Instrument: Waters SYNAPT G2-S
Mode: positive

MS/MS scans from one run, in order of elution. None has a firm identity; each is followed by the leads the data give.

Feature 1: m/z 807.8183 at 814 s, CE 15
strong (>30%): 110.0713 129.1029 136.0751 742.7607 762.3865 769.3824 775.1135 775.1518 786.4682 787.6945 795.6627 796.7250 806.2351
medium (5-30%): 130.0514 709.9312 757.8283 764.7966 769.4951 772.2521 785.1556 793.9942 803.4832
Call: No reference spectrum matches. Formula: undetermined. Small ions: 129.1029 C6H13N2O+, 110.0713 C5H8N3+. Commonly read as 110.0713 (histidine immonium), though other structures fit. The spectrum may be mixed.

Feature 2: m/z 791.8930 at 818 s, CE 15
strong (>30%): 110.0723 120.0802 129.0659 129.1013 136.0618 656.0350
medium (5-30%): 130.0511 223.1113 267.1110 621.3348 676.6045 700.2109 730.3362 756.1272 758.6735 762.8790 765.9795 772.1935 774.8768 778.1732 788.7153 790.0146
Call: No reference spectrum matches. Formula: undetermined. Small ions: 129.0659 C5H9N2O2+. The spectrum may be mixed.

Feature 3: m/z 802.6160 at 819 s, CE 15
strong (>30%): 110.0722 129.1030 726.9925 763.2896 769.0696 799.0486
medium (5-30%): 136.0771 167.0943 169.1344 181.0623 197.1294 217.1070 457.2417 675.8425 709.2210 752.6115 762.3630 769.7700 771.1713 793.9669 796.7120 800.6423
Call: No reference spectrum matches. Formula: undetermined. Small ions: 169.1344 C9H17N2O+, 129.1030 C6H13N2O+. The spectrum may be mixed.
